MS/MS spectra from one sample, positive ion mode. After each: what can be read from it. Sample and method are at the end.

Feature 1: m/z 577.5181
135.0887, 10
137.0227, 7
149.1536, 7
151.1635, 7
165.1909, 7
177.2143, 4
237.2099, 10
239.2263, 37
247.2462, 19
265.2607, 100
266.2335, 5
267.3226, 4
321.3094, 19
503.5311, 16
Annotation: Ion formula C37H69O4+; adduct and structure open. A better scan would help confirm this. It comes off at 1243 s.

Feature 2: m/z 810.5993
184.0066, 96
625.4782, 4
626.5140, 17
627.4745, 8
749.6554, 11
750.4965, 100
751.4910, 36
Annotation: Ion formula probably C46H85NO8P+. Some main peaks are unassigned, so the spectrum may be mixed. It comes off at 1247 s.

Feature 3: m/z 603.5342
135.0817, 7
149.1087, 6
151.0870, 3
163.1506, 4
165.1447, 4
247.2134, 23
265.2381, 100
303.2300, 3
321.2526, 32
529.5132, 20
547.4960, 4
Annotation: Ion formula C39H71O4+; adduct and structure open. A better scan would help confirm this. Some main peaks are unassigned, so the spectrum may be mixed. It comes off at 1248 s.

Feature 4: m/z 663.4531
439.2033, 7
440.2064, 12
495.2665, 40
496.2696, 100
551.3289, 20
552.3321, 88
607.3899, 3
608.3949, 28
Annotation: [M+H]+ of C42H63O4P, probably Tris(2,4-di-tert-butylphenyl)phosphate, CC(C)(C)c1ccc(OP(=O)(Oc2ccc(C(C)(C)C)cc2C(C)(C)C)Oc2ccc(C(C)(C)C)cc2C(C)(C)C)c(C(C)(C)C)c1. It comes off at 1264 s.

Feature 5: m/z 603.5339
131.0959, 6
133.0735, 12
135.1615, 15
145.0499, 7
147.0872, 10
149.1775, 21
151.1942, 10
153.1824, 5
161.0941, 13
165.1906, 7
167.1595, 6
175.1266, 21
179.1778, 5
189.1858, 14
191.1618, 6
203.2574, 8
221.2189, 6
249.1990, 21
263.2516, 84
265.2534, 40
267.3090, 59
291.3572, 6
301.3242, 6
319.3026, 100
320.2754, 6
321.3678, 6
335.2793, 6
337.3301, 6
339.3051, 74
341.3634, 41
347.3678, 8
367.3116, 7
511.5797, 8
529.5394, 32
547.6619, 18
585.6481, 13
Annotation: Ion formula probably C39H71O4+. It comes off at 1275 s.

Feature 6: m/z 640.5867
255.2322, 31 C16H31O2+
283.2633, 100 C18H35O2+
311.2946, 32 C20H39O2+
640.5873, 17 C39H78NO5+ (precursor)
Annotation: Ion formula probably C39H78NO5+. It comes off at 1288 s.

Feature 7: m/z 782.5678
599.5711, 4
640.9933, 5
641.6134, 100 C43H79NO2+•
722.6421, 10
723.5624, 24
Annotation: C44H81NO8P+; most likely C44H80NO8P as [M+H]+. No structure assigned. It comes off at 1292 s.

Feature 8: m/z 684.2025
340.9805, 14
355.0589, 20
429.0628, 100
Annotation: Reads as siloxane background ion. A better scan would help confirm this. It comes off at 1294 s.

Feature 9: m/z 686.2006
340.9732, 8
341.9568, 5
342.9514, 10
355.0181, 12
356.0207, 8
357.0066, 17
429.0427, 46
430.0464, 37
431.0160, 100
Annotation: Reads as siloxane background ion. A better scan would help confirm this. It comes off at 1296 s.

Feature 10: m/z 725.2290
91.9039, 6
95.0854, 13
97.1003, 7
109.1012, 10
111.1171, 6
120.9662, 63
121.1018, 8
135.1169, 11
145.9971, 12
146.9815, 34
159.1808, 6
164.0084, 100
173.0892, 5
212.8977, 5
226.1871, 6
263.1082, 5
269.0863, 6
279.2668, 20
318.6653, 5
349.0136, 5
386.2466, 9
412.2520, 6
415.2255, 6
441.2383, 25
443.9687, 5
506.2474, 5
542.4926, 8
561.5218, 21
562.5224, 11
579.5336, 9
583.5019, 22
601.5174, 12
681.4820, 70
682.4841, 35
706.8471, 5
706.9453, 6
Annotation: Low-mass fragments fit 135.1169 C10H15+, 121.1018 C9H13+, 111.1171 C8H15+, 109.1012 C8H13+, 95.0854 C7H11+. No confident formula. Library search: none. It comes off at 1296 s.

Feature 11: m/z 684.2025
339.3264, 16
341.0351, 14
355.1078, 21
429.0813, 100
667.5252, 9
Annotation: Reads as siloxane background ion. A better scan would help confirm this. It comes off at 1304 s.

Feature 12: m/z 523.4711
95.0853, 57 C7H11+
97.1009, 15 C7H13+
109.1011, 40 C8H13+
111.1167, 10 C8H15+
123.1168, 24 C9H15+
125.1323, 2 C9H17+
137.1326, 13 C10H17+
151.1481, 5 C11H19+
165.1639, 2
193.1948, 4 C14H25+
211.2057, 24 C14H27O+
221.2262, 3 C16H29+
239.2370, 14 C16H31O+
523.4723, 100 C33H63O4+ (precursor)
Annotation: Ion formula probably C33H63O4+. It comes off at 1315 s.

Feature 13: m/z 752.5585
361.2337, 26
392.2675, 100
606.6021, 4
627.6129, 5
628.5319, 59 C40H70NO4+
734.5677, 14
Annotation: Tentatively the lipid PE O-38:5 (C43H78NO7P, [M+H]+). It comes off at 1316 s.

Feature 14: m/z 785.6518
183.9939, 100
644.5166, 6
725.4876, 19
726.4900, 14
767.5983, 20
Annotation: Ion formula C45H90N2O6P+; adduct and structure open. A better scan would help confirm this. It comes off at 1319 s.

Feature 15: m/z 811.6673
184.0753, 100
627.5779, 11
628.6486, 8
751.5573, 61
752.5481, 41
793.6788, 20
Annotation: Probably SM 42:3;O2, C47H91N2O6P, as [M+H]+. Some main peaks are unassigned, so the spectrum may be mixed. It comes off at 1330 s.

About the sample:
Species: Homo sapiens
Acquired on: LTQ Orbitrap Velos
Sample: method: positive ion mode lipidomics, LC-MS/MS; material: cultured cells (lipid extract); strain: Huh7 cell line; time: 24 h post infection; treatment: Zika virus infection
Title: A global lipid map defines a network essential for Zika virus replication
